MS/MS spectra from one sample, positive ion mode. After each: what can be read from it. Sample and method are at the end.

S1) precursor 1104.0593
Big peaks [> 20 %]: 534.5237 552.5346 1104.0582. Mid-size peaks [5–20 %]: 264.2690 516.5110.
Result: Tentative composition C70H139N2O6+. Some main peaks are unassigned, so the spectrum may be mixed. Elutes at 7.2 min.

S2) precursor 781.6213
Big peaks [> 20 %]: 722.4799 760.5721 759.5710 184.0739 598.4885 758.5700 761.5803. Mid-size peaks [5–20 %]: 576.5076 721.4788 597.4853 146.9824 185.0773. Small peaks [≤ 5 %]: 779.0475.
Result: Tentative composition C45H86N2O6P+. Elutes at 6.4 min.

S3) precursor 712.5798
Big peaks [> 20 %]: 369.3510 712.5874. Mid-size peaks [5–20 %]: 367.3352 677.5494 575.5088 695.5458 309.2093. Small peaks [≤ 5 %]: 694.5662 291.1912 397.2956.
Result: Ion C45H78NO5+, likely [M+NH4]+ of C45H74O5; structure open. Likely class: Steroids and steroid derivatives. Elutes at 7.4 min.
Peak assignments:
m/z 367.3352 C27H43+
m/z 369.3510 C27H45+
m/z 397.2956 C23H41O5+
m/z 677.5494 C45H73O4+
m/z 712.5874 C45H78NO5+ precursor
Candidates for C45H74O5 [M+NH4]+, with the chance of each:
CCCCCC(O)C=CC1C(O)CC(O)C1CC=CCC(=O)OC1CCC2(C)C(=CCC3C2CCC2(C)C(C(C)CCCC(C)C)CCC32)C1: 0.25
other: 0.75

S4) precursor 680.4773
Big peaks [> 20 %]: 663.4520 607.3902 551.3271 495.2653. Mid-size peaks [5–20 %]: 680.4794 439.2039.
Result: [M+NH4]+ of C42H63O4P; probably Tris(2,4-di-tert-butylphenyl)phosphate, CC(C)(C)c1ccc(OP(=O)(Oc2ccc(C(C)(C)C)cc2C(C)(C)C)Oc2ccc(C(C)(C)C)cc2C(C)(C)C)c(C(C)(C)C)c1 or a near isomer. Likely class: Organic phosphoric acids and derivatives. Elutes at 7.6 min.
Peak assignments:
m/z 439.2039 C26H32O4P+
m/z 495.2653 C30H40O4P+
m/z 551.3271 C34H48O4P+
m/z 607.3902 C38H56O4P+
m/z 663.4520 C42H64O4P+
m/z 680.4794 C42H67NO4P+ precursor
Candidates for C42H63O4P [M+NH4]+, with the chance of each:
Tris(2,4-di-tert-butylphenyl)phosphate, CC(C)(C)c1ccc(OP(=O)(Oc2ccc(C(C)(C)C)cc2C(C)(C)C)Oc2ccc(C(C)(C)C)cc2C(C)(C)C)c(C(C)(C)C)c1: 0.36
tris(3,5-ditert-butylphenyl) phosphate, CC(C)(C)c1cc(OP(=O)(Oc2cc(C(C)(C)C)cc(C(C)(C)C)c2)Oc2cc(C(C)(C)C)cc(C(C)(C)C)c2)cc(C(C)(C)C)c1: 0.04
other: 0.60

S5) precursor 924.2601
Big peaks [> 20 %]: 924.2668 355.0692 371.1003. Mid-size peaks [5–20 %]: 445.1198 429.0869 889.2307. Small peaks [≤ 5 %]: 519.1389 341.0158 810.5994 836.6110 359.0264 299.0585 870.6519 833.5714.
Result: Likely siloxane background ion. A better scan would help confirm this. Elutes at 6.8 min.

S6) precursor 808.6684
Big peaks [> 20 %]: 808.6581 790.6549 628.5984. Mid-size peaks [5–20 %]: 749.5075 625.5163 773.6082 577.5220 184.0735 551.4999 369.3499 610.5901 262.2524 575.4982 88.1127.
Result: Tentatively the lipid HexCer 42:2;O3 (C48H91NO9, [M+H-H2O]+). A better scan would help confirm this. Elutes at 7.5 min.
Peak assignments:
m/z 88.1127 C5H14N+
m/z 184.0735 C9H12O4+•
m/z 262.2524 C18H32N+
m/z 369.3499 C27H45+
m/z 577.5220 C37H69O4+
m/z 790.6549 C48H88NO7+

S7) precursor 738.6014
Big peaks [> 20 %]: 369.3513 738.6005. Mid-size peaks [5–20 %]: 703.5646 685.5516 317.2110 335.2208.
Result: [M+NH4]+ of C47H76O5; a weak lead is CCCCCC(O)C=CC1C(O)CC(=O)C1CC=CCCCC(=O)OC1CCC2(C)C(=CCC3C2CCC2(C)C(C(C)CCCC(C)C)CCC32)C1 or something close to it. Likely class: Steroids and steroid derivatives. Elutes at 7.5 min.
Peak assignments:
m/z 317.2110 C20H29O3+
m/z 335.2208 C20H31O4+
m/z 369.3513 C27H45+
m/z 703.5646 C47H75O4+
m/z 738.6005 C47H80NO5+ precursor
Candidates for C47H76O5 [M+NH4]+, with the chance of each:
CCCCCC(O)C=CC1C(O)CC(=O)C1CC=CCCCC(=O)OC1CCC2(C)C(=CCC3C2CCC2(C)C(C(C)CCCC(C)C)CCC32)C1: 0.30
other: 0.70

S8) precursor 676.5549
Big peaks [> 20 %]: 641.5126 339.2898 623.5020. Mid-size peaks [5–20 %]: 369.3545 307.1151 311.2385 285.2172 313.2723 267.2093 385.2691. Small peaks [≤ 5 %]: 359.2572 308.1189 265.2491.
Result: Ion C41H74NO6+, likely [M+NH4]+ of C41H70O6; structure open. Elutes at 6.1 min.
Peak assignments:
m/z 311.2385 C22H31O+
m/z 313.2723 C19H37O3+
m/z 339.2898 C21H39O3+
m/z 359.2572 C23H35O3+
m/z 369.3545 C27H45+
m/z 623.5020 C41H67O4+
m/z 641.5126 C41H69O5+

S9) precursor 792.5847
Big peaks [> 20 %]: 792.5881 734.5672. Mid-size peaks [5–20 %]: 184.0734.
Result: Ion C46H83NO7P+, likely [M+H]+ of C46H82NO7P; structure open. Likely class: Glycerophospholipids. Elutes at 6.6 min.
Peak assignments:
m/z 184.0734 C5H15NO4P+
m/z 734.5672 C44H79O6P+•
m/z 792.5881 C46H83NO7P+ precursor

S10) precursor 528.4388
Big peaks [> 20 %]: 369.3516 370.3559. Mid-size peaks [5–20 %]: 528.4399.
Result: Tentative composition C34H58NO3+. Elutes at 7.1 min.
Peak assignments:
m/z 369.3516 C27H45+
m/z 528.4399 C34H58NO3+ precursor

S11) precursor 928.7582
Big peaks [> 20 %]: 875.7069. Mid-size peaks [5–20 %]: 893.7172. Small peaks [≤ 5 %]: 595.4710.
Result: Tentative composition C57H102NO8+. Elutes at 7.5 min.

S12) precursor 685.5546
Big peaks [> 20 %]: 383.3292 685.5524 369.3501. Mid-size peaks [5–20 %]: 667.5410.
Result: Tentative composition C47H73O3+. This ion alone may not settle the call. Elutes at 7.5 min.
Peak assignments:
m/z 369.3501 C27H45+
m/z 383.3292 C27H43O+
m/z 685.5524 C47H73O3+ precursor

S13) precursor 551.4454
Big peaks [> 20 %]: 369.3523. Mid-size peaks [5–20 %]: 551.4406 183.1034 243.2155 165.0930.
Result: Likely the lipid CE 10:3;O (C37H58O3, [M+H]+). Elutes at 7.5 min.
Peak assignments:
m/z 183.1034 C10H15O3+
m/z 369.3523 C27H45+

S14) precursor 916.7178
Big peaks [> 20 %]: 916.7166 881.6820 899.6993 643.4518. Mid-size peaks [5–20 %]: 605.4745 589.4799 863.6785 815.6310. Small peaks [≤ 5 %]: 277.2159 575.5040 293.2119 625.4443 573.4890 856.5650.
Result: Mass differences fit NH3 to 899.6993, H2O + NH3 to 881.6820. Elutes at 7.5 min.

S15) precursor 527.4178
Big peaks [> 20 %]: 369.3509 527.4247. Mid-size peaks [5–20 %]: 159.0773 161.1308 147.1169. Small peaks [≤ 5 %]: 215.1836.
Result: Tentative composition C33H55N2O3+. Elutes at 6.5 min.
Peak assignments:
m/z 147.1169 C11H15+
m/z 159.0773 C6H11N2O3+
m/z 527.4247 C33H55N2O3+ precursor

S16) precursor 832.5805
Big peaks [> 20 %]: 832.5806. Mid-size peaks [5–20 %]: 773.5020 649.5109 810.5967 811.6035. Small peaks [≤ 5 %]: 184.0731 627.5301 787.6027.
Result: Composition C46H84NNaO8P+; not identified further. This ion alone may not settle the call. Elutes at 6.9 min.

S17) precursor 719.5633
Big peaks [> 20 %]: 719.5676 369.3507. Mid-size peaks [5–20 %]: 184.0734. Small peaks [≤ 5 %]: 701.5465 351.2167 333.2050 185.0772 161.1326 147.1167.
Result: Candidate ion formulas, none certain: C39H80N2O7P+ (score 0.12, explains 90%). Low-mass fragments fit 161.1326 C12H17+. Elutes at 6.6 min.

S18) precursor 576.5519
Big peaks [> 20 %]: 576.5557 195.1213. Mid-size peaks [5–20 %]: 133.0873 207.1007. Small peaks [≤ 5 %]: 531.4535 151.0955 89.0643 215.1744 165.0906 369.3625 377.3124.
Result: Tentative composition C34H74NO5+. A better scan would help confirm this. Elutes at 7.5 min.

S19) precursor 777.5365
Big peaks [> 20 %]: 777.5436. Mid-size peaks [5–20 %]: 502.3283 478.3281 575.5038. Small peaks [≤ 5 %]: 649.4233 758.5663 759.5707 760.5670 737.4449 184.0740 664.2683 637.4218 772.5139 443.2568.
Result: Tentative composition C43H79NaO8P+. This ion alone may not settle the call. Elutes at 6.4 min.

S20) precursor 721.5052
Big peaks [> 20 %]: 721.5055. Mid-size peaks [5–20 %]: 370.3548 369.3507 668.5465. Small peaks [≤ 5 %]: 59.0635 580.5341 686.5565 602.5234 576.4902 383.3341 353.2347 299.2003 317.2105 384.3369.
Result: Tentative composition C44H70N2O4P+. This ion alone may not settle the call. Elutes at 7.7 min.

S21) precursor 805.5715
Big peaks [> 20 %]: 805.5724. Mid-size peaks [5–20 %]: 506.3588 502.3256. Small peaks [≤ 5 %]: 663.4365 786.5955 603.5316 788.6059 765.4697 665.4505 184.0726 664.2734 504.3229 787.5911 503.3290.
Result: Tentative composition C42H82N2O10P+. This ion alone may not settle the call. Elutes at 6.9 min.

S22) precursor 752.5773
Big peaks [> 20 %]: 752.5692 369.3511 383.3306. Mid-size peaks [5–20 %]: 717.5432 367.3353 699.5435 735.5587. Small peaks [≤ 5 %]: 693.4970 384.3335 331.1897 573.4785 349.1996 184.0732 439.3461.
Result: Candidate ion formulas, none certain: C47H78NO6+ (score 0.19, explains 90%). Mass differences fit NH3 to 735.5587, H2O + NH3 to 717.5432. Elutes at 6.1 min.

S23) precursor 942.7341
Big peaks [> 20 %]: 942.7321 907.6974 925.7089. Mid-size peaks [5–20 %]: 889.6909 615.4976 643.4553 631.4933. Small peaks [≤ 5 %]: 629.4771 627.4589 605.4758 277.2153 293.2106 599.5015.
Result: Tentative composition C55H101NNaO9+. This ion alone may not settle the call. Elutes at 7.5 min.
Peak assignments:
m/z 627.4589 C37H64NaO6+
m/z 643.4553 C37H64NaO7+
m/z 925.7089 C55H98NaO9+
m/z 942.7321 C55H101NNaO9+ precursor

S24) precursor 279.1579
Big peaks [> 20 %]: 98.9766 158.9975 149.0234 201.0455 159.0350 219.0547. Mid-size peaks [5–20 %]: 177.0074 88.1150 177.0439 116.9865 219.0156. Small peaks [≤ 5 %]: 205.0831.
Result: Reads as calcium adduct ion (CaC10H27N2O4+). Elutes at 7.5 min.

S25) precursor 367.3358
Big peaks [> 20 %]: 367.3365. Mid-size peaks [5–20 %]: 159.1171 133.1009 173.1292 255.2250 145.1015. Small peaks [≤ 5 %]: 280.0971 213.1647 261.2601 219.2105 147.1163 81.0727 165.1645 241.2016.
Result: Composition C27H43+; not identified further. Elutes at 6.1 min.

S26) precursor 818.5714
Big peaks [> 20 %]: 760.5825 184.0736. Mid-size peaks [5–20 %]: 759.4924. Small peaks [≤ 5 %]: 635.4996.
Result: Tentative composition C47H81NO8P+. Elutes at 6.7 min.
Peak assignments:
m/z 184.0736 C5H15NO4P+

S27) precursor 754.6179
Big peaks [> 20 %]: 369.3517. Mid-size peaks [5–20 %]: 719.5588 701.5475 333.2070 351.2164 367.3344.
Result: Candidate ion formulas, none certain: C44H84NO8+ (score 0.55, explains 69%). If right, neutral C44H83NO8, [M+H]+. If C44H84NO8+: assigned ions: 369.3517 C27H45+, 367.3344 C27H43+, 351.2164 C20H31O5+, 333.2070 C20H29O4+. Elutes at 6.8 min.

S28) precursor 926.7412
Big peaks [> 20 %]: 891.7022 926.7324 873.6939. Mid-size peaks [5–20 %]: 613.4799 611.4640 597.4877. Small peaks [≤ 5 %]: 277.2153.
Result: Not annotated. Elutes at 7.6 min.

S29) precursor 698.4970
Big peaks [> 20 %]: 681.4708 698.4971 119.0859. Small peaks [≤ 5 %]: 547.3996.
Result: Tentative composition C42H68NO7+. Elutes at 6.2 min.
Peak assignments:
m/z 119.0859 C9H11+
m/z 547.3996 C33H55O6+
m/z 681.4708 C42H65O7+
m/z 698.4971 C42H68NO7+ precursor
Candidates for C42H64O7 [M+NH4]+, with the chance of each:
CCCCCCCCCCCCCCCCCC(=O)OCC(O)C1OC(c2ccc(C)c(C)c2)OC2COC(c3ccc(C)c(C)c3)OC21: 0.14
other: 0.86

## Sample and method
Organism or sample type: Rattus norvegicus
Material: plasma
Feeding state: Fed
Genotype: high capacity runner
Treatment: caloric restriction 40%
Method: reversed phase LC-QTOF
Time: 52 weeks of diet
Dataset: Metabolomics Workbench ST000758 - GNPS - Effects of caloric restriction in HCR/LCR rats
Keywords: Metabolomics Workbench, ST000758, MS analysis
